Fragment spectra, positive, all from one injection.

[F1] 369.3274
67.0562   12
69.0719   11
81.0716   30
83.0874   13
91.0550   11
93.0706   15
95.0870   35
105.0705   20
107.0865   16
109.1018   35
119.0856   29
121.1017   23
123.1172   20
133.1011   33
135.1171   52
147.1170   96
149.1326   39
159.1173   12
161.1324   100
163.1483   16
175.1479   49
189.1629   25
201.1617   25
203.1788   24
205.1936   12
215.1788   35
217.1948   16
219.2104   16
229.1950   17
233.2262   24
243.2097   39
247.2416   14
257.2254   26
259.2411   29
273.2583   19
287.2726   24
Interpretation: Fragments with one fitting formula: 163.1483 C12H19+, 161.1324 C12H17+, 159.1173 C12H15+, 149.1326 C11H17+, 147.1170 C11H15+, 135.1171 C10H15+, 133.1011 C10H13+, 123.1172 C9H15+, 121.1017 C9H13+, 119.0856 C9H11+, 109.1018 C8H13+, 107.0865 C8H11+, 105.0705 C8H9+, 93.0706 C7H9+, 91.0550 C7H7+. Tentative formulas, best first: C25H41N2+ (score 0.12, explains 82%). RT = 668 s

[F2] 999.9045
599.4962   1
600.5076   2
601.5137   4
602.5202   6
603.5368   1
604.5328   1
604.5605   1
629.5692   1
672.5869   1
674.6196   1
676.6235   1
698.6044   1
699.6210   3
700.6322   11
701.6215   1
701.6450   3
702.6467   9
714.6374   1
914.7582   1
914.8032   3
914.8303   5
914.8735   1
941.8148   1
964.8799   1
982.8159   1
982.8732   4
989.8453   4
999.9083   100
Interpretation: Ion formula probably C64H120NO6+. The selected precursor is its M+1 isotope peak. RT = 669 s

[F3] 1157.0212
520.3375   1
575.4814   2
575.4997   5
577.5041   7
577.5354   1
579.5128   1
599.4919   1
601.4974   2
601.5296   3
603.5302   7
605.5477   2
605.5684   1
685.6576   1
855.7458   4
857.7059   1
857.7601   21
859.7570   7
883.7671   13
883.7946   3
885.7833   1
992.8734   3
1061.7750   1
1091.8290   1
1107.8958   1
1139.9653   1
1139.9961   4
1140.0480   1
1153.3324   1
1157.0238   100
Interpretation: Ion formula probably C73H136NO8+. The selected precursor is its M+2 isotope peak. RT = 680 s

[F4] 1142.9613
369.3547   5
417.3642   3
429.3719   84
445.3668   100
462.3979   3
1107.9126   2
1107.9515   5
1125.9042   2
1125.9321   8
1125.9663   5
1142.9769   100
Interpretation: Ion formula probably C69H133KNO8+. Another ion of the same compound would help confirm this. RT = 682 s.
Peaks:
429.3719 C29H49O2+
445.3668 C29H49O3+
1142.9769 C69H133KNO8+ (precursor)

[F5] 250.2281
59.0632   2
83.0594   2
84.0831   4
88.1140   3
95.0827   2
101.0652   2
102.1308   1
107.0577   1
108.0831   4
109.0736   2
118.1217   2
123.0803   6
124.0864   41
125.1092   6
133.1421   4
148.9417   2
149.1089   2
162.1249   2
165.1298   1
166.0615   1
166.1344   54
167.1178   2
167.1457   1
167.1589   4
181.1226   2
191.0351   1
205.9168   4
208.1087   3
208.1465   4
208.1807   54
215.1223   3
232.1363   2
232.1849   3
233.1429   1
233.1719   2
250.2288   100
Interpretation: Fragments with one fitting formula: 124.0864 C6H10N3+. Tentative formulas, best first: C15H28N3+ (score 0.09, explains 40%). RT = 696 s

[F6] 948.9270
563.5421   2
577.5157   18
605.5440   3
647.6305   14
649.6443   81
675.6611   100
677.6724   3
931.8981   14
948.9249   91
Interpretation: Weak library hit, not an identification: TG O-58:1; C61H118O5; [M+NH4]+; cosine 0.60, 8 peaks. RT = 724 s

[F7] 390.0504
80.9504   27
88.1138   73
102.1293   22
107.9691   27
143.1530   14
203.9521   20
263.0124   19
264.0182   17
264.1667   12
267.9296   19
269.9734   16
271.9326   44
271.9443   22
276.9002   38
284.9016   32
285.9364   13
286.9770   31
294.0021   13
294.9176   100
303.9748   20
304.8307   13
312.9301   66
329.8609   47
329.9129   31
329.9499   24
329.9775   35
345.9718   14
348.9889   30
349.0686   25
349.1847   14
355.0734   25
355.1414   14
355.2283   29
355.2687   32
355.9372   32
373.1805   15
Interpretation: Reads as inorganic or metal-containing ion. RT = 812 s

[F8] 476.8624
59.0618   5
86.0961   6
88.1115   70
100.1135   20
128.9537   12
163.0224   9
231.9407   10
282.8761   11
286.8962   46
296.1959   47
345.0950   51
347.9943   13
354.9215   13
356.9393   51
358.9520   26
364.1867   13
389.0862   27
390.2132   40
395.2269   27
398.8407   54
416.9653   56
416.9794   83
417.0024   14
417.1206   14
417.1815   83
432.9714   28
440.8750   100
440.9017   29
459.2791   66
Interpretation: Fragments with one fitting formula: 88.1115 C5H14N+, 86.0961 C5H12N+. RT = 857 s

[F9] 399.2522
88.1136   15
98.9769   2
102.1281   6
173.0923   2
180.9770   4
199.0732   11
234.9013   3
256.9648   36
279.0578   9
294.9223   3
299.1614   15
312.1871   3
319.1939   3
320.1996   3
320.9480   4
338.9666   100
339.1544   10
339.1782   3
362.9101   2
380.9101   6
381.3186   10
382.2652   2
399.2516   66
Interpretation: Ion formula probably C18H40O7P+. RT = 866 s

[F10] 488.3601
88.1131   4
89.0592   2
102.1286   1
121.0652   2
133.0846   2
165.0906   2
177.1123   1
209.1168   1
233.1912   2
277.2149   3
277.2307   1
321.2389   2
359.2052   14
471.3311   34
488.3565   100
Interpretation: [M+NH4]+ of C26H46O7; a weak lead is CC(C)(C)CC(C)(C)c1ccc(OCCOCCOCCOCCOCCOCCO)cc1 or something close to it. Class: Benzene and substituted derivatives. RT = 870 s.
Chance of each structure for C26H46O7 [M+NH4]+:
CC(C)(C)CC(C)(C)c1ccc(OCCOCCOCCOCCOCCOCCO)cc1: 0.48
none of these: 0.52
Peaks:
121.0652 C8H9O+
165.0906 C10H13O2+
209.1168 C12H17O3+
233.1912 C16H25O+
359.2052 C18H31O7+
471.3311 C26H47O7+ (NH3 lost)
488.3565 C26H50NO7+ (precursor)

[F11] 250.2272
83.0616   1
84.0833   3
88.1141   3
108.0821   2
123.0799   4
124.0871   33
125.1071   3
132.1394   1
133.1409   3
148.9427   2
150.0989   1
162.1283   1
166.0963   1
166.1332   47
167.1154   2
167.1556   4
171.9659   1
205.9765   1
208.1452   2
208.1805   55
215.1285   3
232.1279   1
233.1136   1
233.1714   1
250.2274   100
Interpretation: Ion C15H28N3+, likely [M+H]+ of C15H27N3; structure open. RT = 879 s.
Peaks:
124.0871 C6H10N3+
125.1071 C7H13N2+
166.1332 C9H16N3+ (C6H12 lost)
208.1805 C12H22N3+ (C3H6 lost)
250.2274 C15H28N3+ (precursor)

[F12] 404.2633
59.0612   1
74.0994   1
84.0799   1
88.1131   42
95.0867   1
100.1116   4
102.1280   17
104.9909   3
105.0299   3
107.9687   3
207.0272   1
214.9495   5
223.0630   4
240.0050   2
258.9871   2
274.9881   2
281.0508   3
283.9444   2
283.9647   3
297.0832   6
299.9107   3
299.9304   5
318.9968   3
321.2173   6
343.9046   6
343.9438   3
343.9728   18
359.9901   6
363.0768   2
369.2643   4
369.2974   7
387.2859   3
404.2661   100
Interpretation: Fragments with one fitting formula: 102.1280 C6H16N+, 100.1116 C6H14N+, 88.1131 C5H14N+. RT = 889 s

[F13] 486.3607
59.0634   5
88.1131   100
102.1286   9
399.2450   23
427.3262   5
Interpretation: Fragments with one fitting formula: 102.1286 C6H16N+, 88.1131 C5H14N+. Tentative formulas, best first: C27H52NO4S+ (score 0.49, explains 90%). RT = 915 s

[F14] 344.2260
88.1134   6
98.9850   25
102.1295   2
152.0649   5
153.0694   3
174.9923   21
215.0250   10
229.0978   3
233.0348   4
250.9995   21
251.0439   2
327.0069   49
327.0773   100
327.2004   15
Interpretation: Ion formula probably C14H34NO8+. The call may need more than this one scan. Some main peaks are unassigned, so the spectrum may be mixed. RT = 958 s

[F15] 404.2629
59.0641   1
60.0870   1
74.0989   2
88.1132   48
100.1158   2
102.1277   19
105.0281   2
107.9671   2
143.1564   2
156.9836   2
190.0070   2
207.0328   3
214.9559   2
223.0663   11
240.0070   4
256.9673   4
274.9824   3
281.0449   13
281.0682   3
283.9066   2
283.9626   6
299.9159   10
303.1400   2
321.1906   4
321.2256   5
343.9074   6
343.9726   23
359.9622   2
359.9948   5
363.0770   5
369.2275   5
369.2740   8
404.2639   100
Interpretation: Precursor loses H2O + NH3 to 369.2275. Fragments with one fitting formula: 102.1277 C6H16N+. RT = 963 s

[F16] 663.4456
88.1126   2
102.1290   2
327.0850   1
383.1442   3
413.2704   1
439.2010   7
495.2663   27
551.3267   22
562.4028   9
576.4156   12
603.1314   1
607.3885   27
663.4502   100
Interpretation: Precursor loses C4H8 to 607.3885. Fragments with one fitting formula: 88.1126 C5H14N+. RT = 1019 s

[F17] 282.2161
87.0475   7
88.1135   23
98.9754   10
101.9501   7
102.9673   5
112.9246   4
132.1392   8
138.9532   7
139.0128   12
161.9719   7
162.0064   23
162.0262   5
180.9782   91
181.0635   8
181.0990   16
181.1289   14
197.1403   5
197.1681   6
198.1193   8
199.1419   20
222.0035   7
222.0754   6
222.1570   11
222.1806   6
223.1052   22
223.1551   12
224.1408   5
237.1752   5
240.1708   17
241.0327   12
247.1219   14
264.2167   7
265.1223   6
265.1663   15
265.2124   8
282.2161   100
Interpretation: Precursor loses C3H6 to 240.1708. Fragments with one fitting formula: 132.1392 C7H18NO+. RT = 1079 s

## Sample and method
Run type: pooled QC
Project: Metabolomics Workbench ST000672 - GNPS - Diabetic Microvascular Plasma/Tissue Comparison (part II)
